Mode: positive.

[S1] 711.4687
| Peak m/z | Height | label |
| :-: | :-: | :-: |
| 523.3654 | 14.1 |  |
| 397.2211 | 14.6 | C21H33O7+ |
| 353.2669 | 10.7 |  |
| 279.2292 | 10.7 |  |
| 245.1377 | 12.0 | C12H21O5+ |
| 227.1275 | 100.0 | C12H19O4+ |
| 223.9801 | 8.4 |  |
| 189.1115 | 29.1 | C9H17O4+ |
| 183.1380 | 37.6 | C11H19O2+ |
| 171.1017 | 9.3 | C9H15O3+ |
| 169.1225 | 10.7 | C10H17O2+ |
| 153.0913 | 9.4 | C9H13O2+ |
| 135.0806 | 8.4 | C9H11O+ |
| 125.0961 | 53.8 | C8H13O+ |
| 109.1010 | 14.2 | C8H13+ |
| 107.0855 | 14.4 | C8H11+ |
| 97.1011 | 41.1 | C7H13+ |
| 95.0855 | 13.5 | C7H11+ |
| 83.0855 | 10.0 | C6H11+ |
| 81.0701 | 16.5 | C6H9+ |
| 71.0858 | 8.9 | C5H11+ |
| 67.0544 | 13.9 | C5H7+ |
Result: Tentative composition C39H67O11+. Observed at 7.8 min.

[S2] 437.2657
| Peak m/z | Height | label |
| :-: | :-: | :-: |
| 347.0146 | 5.4 |  |
| 339.3954 | 5.4 |  |
| 322.1856 | 8.4 |  |
| 321.1825 | 100.0 | C20H26NaO2+ |
| 299.2002 | 7.8 | C20H27O2+ |
| 253.1952 | 53.7 | C19H25+ |
| 211.1483 | 19.1 | C16H19+ |
| 171.1153 | 5.5 |  |
| 159.1178 | 10.5 | C12H15+ |
| 155.0853 | 10.9 | C12H11+ |
| 147.1173 | 5.1 | C11H15+ |
| 133.1013 | 5.3 | C10H13+ |
| 123.1171 | 4.8 | C9H15+ |
| 121.1005 | 6.8 | C9H13+ |
| 109.1010 | 5.6 | C8H13+ |
| 97.1012 | 5.5 | C7H13+ |
| 95.0855 | 27.6 | C7H11+ |
| 81.0700 | 11.5 | C6H9+ |
| 71.0858 | 6.1 | C5H11+ |
| 69.0704 | 8.1 | C5H9+ |
| 67.0545 | 7.5 | C5H7+ |
| 57.0703 | 6.2 | C4H9+ |
Result: [M+Na]+ of C26H38O4; best candidate, uncertain: gestonorone caproate, CCCCCC(=O)OC1(C(C)=O)CCC2C3CCC4=CC(=O)CCC4C3CCC21C. Observed at 7.9 min.
Structure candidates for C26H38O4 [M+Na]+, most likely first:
  gestonorone caproate, CCCCCC(=O)OC1(C(C)=O)CCC2C3CCC4=CC(=O)CCC4C3CCC21C, p=0.58
  not listed, p=0.42

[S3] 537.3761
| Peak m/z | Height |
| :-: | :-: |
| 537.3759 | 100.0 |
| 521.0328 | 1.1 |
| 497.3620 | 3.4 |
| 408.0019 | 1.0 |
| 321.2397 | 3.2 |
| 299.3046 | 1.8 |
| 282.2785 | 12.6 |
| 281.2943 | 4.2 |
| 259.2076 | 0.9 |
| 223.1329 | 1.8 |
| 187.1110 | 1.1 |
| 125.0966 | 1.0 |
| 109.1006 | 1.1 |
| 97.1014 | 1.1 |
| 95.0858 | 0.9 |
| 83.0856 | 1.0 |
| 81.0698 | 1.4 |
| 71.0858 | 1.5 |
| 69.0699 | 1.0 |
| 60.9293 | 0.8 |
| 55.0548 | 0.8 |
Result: Low-mass fragments fit 125.0966 C8H13O+, 109.1006 C8H13+, 97.1014 C7H13+, 95.0858 C7H11+, 83.0856 C6H11+, 81.0698 C6H9+, 71.0858 C5H11+, 69.0699 C5H9+, 55.0548 C4H7+. Observed at 7.7 min.

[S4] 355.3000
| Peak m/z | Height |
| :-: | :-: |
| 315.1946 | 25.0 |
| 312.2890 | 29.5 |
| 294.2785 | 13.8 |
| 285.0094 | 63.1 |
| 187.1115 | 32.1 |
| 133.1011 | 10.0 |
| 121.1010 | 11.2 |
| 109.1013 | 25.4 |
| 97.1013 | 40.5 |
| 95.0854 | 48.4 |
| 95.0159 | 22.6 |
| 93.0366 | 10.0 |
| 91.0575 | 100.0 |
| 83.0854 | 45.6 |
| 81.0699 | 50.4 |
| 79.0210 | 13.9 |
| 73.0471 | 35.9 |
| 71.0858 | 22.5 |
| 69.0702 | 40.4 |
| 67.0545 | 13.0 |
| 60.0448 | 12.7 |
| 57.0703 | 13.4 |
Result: Low-mass fragments fit 133.1011 C10H13+, 121.1010 C9H13+, 109.1013 C8H13+, 97.1013 C7H13+, 95.0854 C7H11+, 83.0854 C6H11+, 81.0699 C6H9+, 71.0858 C5H11+, 69.0702 C5H9+, 67.0545 C5H7+, 60.0448 C2H6NO+, 57.0703 C4H9+. Observed at 7.6 min.

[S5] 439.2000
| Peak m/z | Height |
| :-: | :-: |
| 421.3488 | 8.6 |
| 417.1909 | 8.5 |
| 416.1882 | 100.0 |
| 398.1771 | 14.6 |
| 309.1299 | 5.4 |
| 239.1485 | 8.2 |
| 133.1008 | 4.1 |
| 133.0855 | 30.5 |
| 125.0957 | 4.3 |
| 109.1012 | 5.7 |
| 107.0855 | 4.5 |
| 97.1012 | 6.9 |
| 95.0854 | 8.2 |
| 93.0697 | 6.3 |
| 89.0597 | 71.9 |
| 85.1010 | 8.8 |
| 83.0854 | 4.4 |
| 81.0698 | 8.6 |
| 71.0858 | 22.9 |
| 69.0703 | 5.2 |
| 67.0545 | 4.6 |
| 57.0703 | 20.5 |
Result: Low-mass fragments fit 133.0855 C6H13O3+, 109.1012 C8H13+, 97.1012 C7H13+, 95.0854 C7H11+, 93.0697 C7H9+, 89.0597 C4H9O2+, 85.1010 C6H13+, 81.0698 C6H9+, 71.0858 C5H11+, 69.0703 C5H9+, 57.0703 C4H9+. Commonly read as 133.0855 (polyethylene glycol unit), 89.0597 (polyethylene glycol unit), though other structures fit. Observed at 7.5 min.

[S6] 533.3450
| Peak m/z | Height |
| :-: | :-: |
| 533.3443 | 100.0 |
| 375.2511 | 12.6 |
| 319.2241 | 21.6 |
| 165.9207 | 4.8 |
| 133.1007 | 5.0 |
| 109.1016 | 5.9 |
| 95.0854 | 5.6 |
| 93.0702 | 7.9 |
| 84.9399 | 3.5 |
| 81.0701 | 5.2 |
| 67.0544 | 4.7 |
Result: Candidate ion formulas, none certain: C29H50NaO7+ (85% of fragment height). Low-mass fragments fit 133.1007 C10H13+, 109.1016 C8H13+, 95.0854 C7H11+, 93.0702 C7H9+, 81.0701 C6H9+, 67.0544 C5H7+. Observed at 7.6 min.

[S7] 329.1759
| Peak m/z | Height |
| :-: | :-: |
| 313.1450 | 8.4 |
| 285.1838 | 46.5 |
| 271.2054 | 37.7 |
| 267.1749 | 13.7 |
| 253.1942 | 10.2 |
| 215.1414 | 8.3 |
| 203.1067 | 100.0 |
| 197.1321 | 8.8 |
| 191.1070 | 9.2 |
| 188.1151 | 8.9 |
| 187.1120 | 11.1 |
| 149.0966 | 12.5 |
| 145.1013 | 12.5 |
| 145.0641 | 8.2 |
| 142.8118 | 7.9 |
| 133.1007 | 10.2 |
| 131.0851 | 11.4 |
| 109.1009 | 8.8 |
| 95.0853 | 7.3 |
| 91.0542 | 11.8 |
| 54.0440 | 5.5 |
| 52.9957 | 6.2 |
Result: Low-mass fragments fit 149.0966 C10H13O+, 145.1013 C11H13+, 133.1007 C10H13+, 131.0851 C10H11+, 109.1009 C8H13+, 95.0853 C7H11+, 91.0542 C7H7+. Observed at 7.1 min.

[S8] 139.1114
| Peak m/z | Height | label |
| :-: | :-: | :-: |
| 139.1117 | 65.8 | C9H15O+ precursor |
| 121.1010 | 28.9 | C9H13+ (loss of H2O) |
| 116.9718 | 66.5 |  |
| 113.9636 | 18.6 |  |
| 97.1011 | 21.5 | C7H13+ (loss of C2H2O) |
| 97.0648 | 20.4 | C6H9O+ (loss of C3H6) |
| 95.0854 | 33.4 | C7H11+ (loss of C2H4O) |
| 93.0698 | 33.2 | C7H9+ (loss of C2H6O) |
| 90.9476 | 11.9 |  |
| 83.0856 | 75.6 | C6H11+ (loss of C3H4O) |
| 83.0492 | 17.7 | C5H7O+ (loss of C4H8) |
| 81.0700 | 29.2 | C6H9+ (loss of C3H6O) |
| 79.0543 | 13.4 | C6H7+ (loss of C3H8O) |
| 74.0966 | 72.7 |  |
| 72.9373 | 30.1 |  |
| 69.0701 | 70.7 | C5H9+ (loss of C4H6O) |
| 67.0545 | 13.1 | C5H7+ (loss of C4H8O) |
| 57.9352 | 11.2 |  |
| 57.0703 | 14.3 | C4H9+ (loss of C5H6O) |
| 56.9652 | 100.0 |  |
| 56.9426 | 11.6 |  |
| 55.0547 | 76.5 | C4H7+ (loss of C5H8O) |
Result: Composition C9H15O+; not identified further. Observed at 7.3 min.
Structure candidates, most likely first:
  Trans,cis-2,6-Nonadienal, CCC=CCCC=CC=O as [M+H]+, p=0.05
  4-Hydroxynonenal, CCCCCC(O)C=CC=O as [M+H-H2O]+, p=0.05
  2-prop-2-enylcyclohexan-1-one, C=CCC1CCCCC1=O as [M+H]+, p=0.03
  not listed, p=0.87

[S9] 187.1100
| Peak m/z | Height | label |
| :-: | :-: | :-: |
| 187.1116 | 100.0 | C13H15O+ precursor |
| 172.0880 | 4.2 | C12H12O+• |
| 164.9841 | 3.7 |  |
| 159.1165 | 11.1 | C12H15+ (loss of CO) |
| 147.0679 | 2.5 |  |
| 145.1012 | 9.2 | C11H13+ (loss of C2H2O) |
| 145.0651 | 17.5 | C10H9O+ (loss of C3H6) |
| 131.0857 | 2.6 | C10H11+ (loss of C3H4O) |
| 122.9643 | 9.9 |  |
| 117.0697 | 25.7 | C9H9+ (loss of C4H6O) |
| 114.0549 | 2.5 |  |
| 110.1189 | 2.5 |  |
| 88.0216 | 17.4 |  |
| 83.0856 | 4.2 | C6H11+ |
Result: Likely formula C13H14O ([M+H]+, ion C13H15O+). Observed at 7.8 min.

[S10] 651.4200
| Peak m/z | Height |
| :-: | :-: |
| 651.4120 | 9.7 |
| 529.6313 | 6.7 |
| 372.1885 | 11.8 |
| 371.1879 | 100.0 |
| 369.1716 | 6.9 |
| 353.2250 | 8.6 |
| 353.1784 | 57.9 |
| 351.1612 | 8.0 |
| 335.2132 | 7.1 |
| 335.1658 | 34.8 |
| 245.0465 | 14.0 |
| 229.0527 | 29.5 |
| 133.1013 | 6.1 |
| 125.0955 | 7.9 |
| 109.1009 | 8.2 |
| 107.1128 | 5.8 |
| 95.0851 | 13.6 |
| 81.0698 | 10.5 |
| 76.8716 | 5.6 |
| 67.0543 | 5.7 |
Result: Low-mass fragments fit 133.1013 C10H13+, 109.1009 C8H13+, 95.0851 C7H11+, 81.0698 C6H9+, 67.0543 C5H7+. Observed at 7.2 min.

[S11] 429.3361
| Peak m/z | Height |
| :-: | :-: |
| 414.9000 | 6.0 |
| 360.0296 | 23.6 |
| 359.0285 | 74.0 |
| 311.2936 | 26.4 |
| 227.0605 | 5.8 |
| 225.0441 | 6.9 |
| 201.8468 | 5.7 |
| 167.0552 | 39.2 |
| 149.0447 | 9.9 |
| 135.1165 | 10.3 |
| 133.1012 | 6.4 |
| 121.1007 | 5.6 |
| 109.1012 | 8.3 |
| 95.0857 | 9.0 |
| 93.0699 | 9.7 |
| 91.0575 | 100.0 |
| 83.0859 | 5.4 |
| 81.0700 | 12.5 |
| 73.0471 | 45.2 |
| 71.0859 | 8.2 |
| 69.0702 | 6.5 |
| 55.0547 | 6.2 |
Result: Tentative composition C28H45O3+. Much of the strong signal is not assigned to this ion. Observed at 7.6 min.

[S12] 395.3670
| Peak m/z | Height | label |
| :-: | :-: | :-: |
| 395.3674 | 100.0 | C29H47+ precursor |
| 173.1322 | 20.8 | C13H17+ |
| 161.1324 | 13.1 | C12H17+ |
| 159.1171 | 42.7 | C12H15+ |
| 149.1322 | 11.9 | C11H17+ |
| 147.1163 | 33.9 | C11H15+ |
| 145.1010 | 46.2 | C11H13+ |
| 133.1013 | 32.4 | C10H13+ |
| 131.0857 | 12.2 | C10H11+ |
| 121.1009 | 14.6 | C9H13+ |
| 109.1011 | 20.8 | C8H13+ |
| 107.0856 | 12.3 | C8H11+ |
| 105.0696 | 17.4 | C8H9+ |
| 99.0803 | 11.9 |  |
| 97.1010 | 13.0 | C7H13+ |
| 95.0855 | 50.5 | C7H11+ |
| 93.0698 | 17.1 | C7H9+ |
| 83.0856 | 19.1 | C6H11+ |
| 81.0700 | 47.2 | C6H9+ |
| 71.0858 | 33.2 | C5H11+ |
| 69.0701 | 16.0 | C5H9+ |
| 57.0703 | 18.9 | C4H9+ |
Result: Likely formula C29H50O2 ([M+H-2H2O]+, ion C29H47+). Likely class: Steroids and steroid derivatives. Observed at 7.7 min.

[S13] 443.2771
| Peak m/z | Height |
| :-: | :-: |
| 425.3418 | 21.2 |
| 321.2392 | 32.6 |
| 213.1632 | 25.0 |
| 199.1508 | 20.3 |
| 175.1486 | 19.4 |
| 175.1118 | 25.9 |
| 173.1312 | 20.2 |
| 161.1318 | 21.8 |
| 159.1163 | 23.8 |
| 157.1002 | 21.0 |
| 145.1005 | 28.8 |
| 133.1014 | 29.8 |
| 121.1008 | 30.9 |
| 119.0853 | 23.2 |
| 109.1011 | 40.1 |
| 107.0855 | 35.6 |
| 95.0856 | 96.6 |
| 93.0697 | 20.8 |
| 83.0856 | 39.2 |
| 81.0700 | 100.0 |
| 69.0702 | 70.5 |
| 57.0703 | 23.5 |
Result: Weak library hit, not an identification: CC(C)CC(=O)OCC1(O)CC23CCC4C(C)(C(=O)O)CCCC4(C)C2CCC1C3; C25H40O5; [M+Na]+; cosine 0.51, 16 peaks. Low-mass fragments fit 161.1318 C12H17+, 159.1163 C12H15+, 133.1014 C10H13+, 121.1008 C9H13+, 119.0853 C9H11+, 109.1011 C8H13+, 107.0855 C8H11+, 95.0856 C7H11+, 93.0697 C7H9+, 83.0856 C6H11+, 81.0700 C6H9+, 69.0702 C5H9+, 57.0703 C4H9+. Observed at 7.4 min.

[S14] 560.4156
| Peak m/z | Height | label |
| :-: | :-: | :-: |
| 525.3837 | 6.7 |  |
| 355.2837 | 12.0 | C21H39O4+ |
| 337.2737 | 30.0 | C21H37O3+ |
| 245.1380 | 80.1 | C12H21O5+ |
| 227.1275 | 100.0 | C12H19O4+ |
| 189.1118 | 60.4 | C9H17O4+ |
| 171.1019 | 6.0 | C9H15O3+ |
| 125.0961 | 58.7 | C8H13O+ |
| 123.1169 | 6.7 | C9H15+ |
| 123.0804 | 6.7 | C8H11O+ |
| 121.1014 | 7.0 | C9H13+ |
| 109.1011 | 30.1 | C8H13+ |
| 107.0856 | 12.3 | C8H11+ |
| 97.1013 | 36.5 | C7H13+ |
| 95.0854 | 31.2 | C7H11+ |
| 93.0700 | 6.4 | C7H9+ |
| 83.0855 | 13.0 | C6H11+ |
| 81.0700 | 28.0 | C6H9+ |
| 79.0543 | 7.0 | C6H7+ |
| 67.0545 | 23.1 | C5H7+ |
| 57.0704 | 6.2 | C4H9+ |
| 55.0547 | 9.4 | C4H7+ |
Result: Tentative composition C30H58NO8+. Observed at 7.6 min.

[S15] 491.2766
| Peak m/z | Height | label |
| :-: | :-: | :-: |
| 491.2740 | 100.0 | C29H40NaO5+ precursor |
| 454.3441 | 2.4 |  |
| 338.1819 | 3.5 |  |
| 337.1761 | 21.2 | C20H26NaO3+ |
| 321.2402 | 3.8 | C18H34NaO3+ |
| 303.2293 | 3.3 | C18H32NaO2+ |
| 211.0941 | 59.4 | C9H16NaO4+ |
| 198.9809 | 2.4 |  |
| 177.0889 | 4.2 | C9H14NaO2+ |
| 156.9426 | 2.4 |  |
| 109.1014 | 4.7 | C8H13+ |
| 95.0856 | 3.4 | C7H11+ |
| 93.0698 | 3.1 | C7H9+ |
| 81.0703 | 3.6 | C6H9+ |
| 69.0704 | 2.9 | C5H9+ |
| 67.0547 | 2.6 | C5H7+ |
Result: Tentative composition C29H40NaO5+. Another ion of the same compound would help confirm this. Observed at 7.8 min.

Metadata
Source given for the study: C57BL/6N
MS platform: Q Exactive
Preparation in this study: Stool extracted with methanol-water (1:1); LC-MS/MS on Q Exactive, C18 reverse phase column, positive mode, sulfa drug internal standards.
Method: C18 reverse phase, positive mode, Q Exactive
Material: rodent bedding
Time: surgery
Extract: methanol-water (1:1)
Latitude and longitude as deposited: 42.06 N, 87.67 W
Data set: ONR Primary - Stool
